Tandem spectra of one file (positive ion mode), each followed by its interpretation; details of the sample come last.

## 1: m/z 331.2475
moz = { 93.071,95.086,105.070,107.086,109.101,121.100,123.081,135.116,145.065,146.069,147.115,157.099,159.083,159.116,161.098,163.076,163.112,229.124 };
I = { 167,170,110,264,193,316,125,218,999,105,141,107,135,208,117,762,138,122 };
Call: Low-mass fragments fit 107.086 C8H11+, 93.071 C7H9+. Formula candidates: C18H35O5+ (score 0.45, explains 81%). Retention time: 277 s.

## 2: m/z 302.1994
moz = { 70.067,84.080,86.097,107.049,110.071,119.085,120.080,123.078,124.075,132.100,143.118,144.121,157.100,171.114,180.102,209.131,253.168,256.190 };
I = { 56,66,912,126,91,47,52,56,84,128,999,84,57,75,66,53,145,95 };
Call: Low-mass fragments fit 86.097 C5H12N+, 84.080 C5H10N+, 70.067 C4H8N+. Possible markers: 86.097 (leucine or isoleucine immonium). Formula candidates: C14H29N3O2P+ (score 0.12, explains 93%). Retention time: 196 s.

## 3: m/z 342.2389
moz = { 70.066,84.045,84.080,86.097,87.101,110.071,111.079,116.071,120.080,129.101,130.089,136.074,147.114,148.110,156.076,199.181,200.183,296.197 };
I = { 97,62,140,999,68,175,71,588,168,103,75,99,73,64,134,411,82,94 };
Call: Best ion formula, uncertain: C17H32N3O4+. Retention time: 178 s.
Peak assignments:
m/z 70.066 C4H8N+
m/z 84.045 C4H6NO+
m/z 84.080 C5H10N+
m/z 86.097 C5H12N+
m/z 110.071 C5H8N3+
m/z 116.071 C5H10NO2+
m/z 120.080 C8H10N+
m/z 129.101 C6H13N2O+
m/z 136.074 C8H10NO+
m/z 147.114 C6H15N2O2+ loss of C11H17NO2
m/z 148.110 C10H14N+ loss of C7H18N2O4
m/z 156.076 C6H10N3O2+ loss of C11H22O2
m/z 199.181 C11H23N2O+ loss of C6H9NO3
m/z 296.197 C15H26N3O3+ loss of C2H6O

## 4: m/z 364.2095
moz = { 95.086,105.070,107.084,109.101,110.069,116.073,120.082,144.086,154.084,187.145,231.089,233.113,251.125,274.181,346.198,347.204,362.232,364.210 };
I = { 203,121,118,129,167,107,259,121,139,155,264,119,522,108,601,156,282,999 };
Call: Best ion formula, uncertain: C20H30NO5+. This spectrum alone may not be enough to confirm it. Retention time: 228 s.
Peak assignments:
m/z 95.086 C7H11+
m/z 105.070 C8H9+
m/z 107.084 C8H11+
m/z 109.101 C8H13+
m/z 154.084 C8H12NO2+
m/z 251.125 C14H19O4+ loss of C6H11NO
m/z 274.181 C17H24NO2+ loss of C3H6O3
m/z 346.198 C20H28NO4+ loss of H2O
m/z 364.210 precursor

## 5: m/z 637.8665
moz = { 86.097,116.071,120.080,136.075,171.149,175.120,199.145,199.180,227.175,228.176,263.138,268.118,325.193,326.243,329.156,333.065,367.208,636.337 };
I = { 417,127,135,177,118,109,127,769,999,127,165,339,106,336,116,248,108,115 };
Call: Low-mass fragments fit 116.071 C5H10NO2+, 86.097 C5H12N+. Possible markers: 86.097 (leucine or isoleucine immonium). Retention time: 242 s.

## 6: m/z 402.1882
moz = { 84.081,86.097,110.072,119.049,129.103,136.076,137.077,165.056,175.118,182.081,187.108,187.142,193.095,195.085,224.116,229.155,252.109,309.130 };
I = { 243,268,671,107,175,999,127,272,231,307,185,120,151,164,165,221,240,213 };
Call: Low-mass fragments fit 86.097 C5H12N+, 84.081 C5H10N+. Possible markers: 86.097 (leucine or isoleucine immonium), 84.081 (lysine or pipecolate immonium). Retention time: 155 s.

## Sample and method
Source: Mus musculus
Mass spectrometer: maXis
Preparation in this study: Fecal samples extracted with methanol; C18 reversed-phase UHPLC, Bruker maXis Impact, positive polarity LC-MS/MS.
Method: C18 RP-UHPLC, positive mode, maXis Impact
Extract: methanol
Material: feces
Study: SEED Mouse Fecal
